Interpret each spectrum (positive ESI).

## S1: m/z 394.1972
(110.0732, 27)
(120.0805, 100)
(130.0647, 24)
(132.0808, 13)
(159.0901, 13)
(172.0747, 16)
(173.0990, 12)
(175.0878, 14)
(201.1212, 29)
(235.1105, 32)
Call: Likely formula C19H27N3O6 ([M+H]+, ion C19H28N3O6+). This scan alone may not settle the call. (p = 0.75). Observed at 3.7 min.
Peaks:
120.0805 C8H10N+
130.0647 C9H8N+
159.0901 C10H11N2+
172.0747 C11H10NO+
201.1212 C9H17N2O3+
235.1105 C17H15O+
Chance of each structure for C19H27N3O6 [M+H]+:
Asp-Leu-Phe, CC(C)CC(NC(=O)C(N)CC(=O)O)C(=O)NC(Cc1ccccc1)C(=O)O, p=0.11
Asp-Ile-Phe, CCC(C)C(NC(=O)C(N)CC(=O)O)C(=O)NC(Cc1ccccc1)C(=O)O, p=0.05
Glu-Val-Phe, CC(C)C(NC(=O)C(N)CCC(=O)O)C(=O)NC(Cc1ccccc1)C(=O)O, p=0.03
none of these, p=0.81

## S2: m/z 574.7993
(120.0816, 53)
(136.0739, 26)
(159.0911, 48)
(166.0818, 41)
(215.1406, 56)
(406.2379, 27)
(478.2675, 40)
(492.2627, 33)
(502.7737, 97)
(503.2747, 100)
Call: Fragments with one fitting formula: 159.0911 C10H11N2+. Commonly read as 159.0911 (tryptophan immonium), though other structures fit. No formula scored well. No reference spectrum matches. Observed at 3.7 min.

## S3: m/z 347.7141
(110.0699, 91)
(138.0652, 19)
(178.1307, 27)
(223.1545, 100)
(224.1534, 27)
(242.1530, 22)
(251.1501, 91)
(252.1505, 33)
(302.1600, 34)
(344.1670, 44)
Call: Fragments with one fitting formula: 138.0652 C6H8N3O+, 110.0699 C5H8N3+. Commonly read as 110.0699 (histidine immonium), though other structures fit. No formula scored well. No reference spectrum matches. Observed at 3.8 min.

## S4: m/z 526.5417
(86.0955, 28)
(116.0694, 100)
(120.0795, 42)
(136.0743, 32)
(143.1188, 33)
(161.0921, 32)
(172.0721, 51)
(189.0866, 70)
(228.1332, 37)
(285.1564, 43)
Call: Fragments with one fitting formula: 120.0795 C8H10N+, 116.0694 C5H10NO2+, 86.0955 C5H12N+. Commonly read as 120.0795 (phenylalanine immonium), 86.0955 (leucine or isoleucine immonium), though other structures fit. No formula scored well. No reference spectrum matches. Observed at 3.8 min.

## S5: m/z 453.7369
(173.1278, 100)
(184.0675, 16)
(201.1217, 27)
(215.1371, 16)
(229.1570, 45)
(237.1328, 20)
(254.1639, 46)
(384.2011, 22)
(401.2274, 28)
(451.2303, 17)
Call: No formula scored well. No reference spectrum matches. Observed at 3.8 min.

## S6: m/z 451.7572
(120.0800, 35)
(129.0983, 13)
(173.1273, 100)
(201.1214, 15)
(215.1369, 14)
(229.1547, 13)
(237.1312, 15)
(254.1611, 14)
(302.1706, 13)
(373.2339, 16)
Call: Fragments with one fitting formula: 173.1273 C8H17N2O2+, 120.0800 C8H10N+. Commonly read as 120.0800 (phenylalanine immonium), though other structures fit. No formula scored well. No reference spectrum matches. Observed at 3.9 min.

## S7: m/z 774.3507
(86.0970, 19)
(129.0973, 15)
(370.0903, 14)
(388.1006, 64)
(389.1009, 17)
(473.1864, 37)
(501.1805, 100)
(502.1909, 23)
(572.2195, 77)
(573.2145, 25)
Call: No formula scored well. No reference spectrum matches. Observed at 3.9 min.

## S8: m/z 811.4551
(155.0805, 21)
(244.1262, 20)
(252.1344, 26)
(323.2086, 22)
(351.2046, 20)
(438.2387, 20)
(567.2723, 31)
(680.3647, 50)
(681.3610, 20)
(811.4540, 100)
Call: Fragments with one fitting formula: 155.0805 C7H11N2O2+. No formula scored well. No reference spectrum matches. Observed at 3.9 min.

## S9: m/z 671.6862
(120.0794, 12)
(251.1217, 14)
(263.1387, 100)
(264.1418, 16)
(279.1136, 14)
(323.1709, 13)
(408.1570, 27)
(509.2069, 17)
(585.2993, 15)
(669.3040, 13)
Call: Fragments with one fitting formula: 120.0794 C8H10N+. No formula scored well. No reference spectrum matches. Observed at 4.0 min.

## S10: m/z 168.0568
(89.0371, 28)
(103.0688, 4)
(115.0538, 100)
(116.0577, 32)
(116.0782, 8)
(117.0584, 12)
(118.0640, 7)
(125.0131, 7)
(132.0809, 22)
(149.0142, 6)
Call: Ion formula probably C9H11ClN+. This scan alone may not settle the call. Much of the strong signal is not assigned to this ion. Observed at 4.0 min.

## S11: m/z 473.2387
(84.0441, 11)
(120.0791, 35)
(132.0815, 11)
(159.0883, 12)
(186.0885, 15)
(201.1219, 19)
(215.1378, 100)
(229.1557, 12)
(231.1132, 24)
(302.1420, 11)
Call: Likely formula C24H32N4O6 ([M+H]+, ion C24H33N4O6+). (p = 0.85). Observed at 4.0 min.
Peaks:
84.0441 C4H6NO+
120.0791 C8H10N+
186.0885 C10H10N4+•
201.1219 C9H17N2O3+
215.1378 C10H19N2O3+
229.1557 C14H19N3+•
Chance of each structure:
CC(C)C(NC(=O)C1CCCN1C(=O)C(Cc1ccccc1)NC(=O)C1CCC(=O)N1)C(=O)O as [M+H]+ (in silico), p=0.17
CC(C)C(NC(=O)C1CCCN1C(=O)C(Cc1ccccc1)NC(=O)C(N)CCC(=O)O)C(=O)O as [M+H-H2O]+ (in silico), p=0.03
none of these, p=0.80

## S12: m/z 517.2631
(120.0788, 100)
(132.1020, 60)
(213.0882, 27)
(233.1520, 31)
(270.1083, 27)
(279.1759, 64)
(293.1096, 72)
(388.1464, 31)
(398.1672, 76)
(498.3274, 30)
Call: No formula scored well. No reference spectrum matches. Observed at 4.1 min.

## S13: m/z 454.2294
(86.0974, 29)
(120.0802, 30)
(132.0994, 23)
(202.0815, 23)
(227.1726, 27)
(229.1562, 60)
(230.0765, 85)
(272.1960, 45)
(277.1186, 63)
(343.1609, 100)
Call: Fragments with one fitting formula: 120.0802 C8H10N+. Commonly read as 120.0802 (phenylalanine immonium), though other structures fit. No formula scored well. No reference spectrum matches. Observed at 4.1 min.

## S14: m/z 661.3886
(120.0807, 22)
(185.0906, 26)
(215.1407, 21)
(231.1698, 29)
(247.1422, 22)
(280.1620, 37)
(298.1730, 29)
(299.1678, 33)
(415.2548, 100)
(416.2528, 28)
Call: Likely formula C33H52N6O8 ([M+H]+, ion C33H53N6O8+). This scan alone may not settle the call. (p = 0.71). Observed at 4.1 min.
Peaks:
120.0807 C8H10N+
185.0906 C8H13N2O3+
215.1407 C15H19O+
247.1422 C14H19N2O2+
298.1730 C14H24N3O4+
299.1678 C12H27O8+

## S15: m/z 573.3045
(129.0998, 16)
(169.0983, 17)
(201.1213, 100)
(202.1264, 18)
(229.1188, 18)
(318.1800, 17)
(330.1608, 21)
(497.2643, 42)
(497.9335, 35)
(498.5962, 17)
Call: Ion formula probably C33H41N4O5+. This spectrum alone may not be enough to confirm it. Observed at 4.1 min.

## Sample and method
Organism: Homo sapiens
MS platform: maXis
Clinical group: cystic fibrosis
Extract: ethyl acetate and methanol
Method: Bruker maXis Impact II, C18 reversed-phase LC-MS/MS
Material: sputum
Study: Longitudinal CF Sputum Samples
Tags: Cystic Fibrosis
Repository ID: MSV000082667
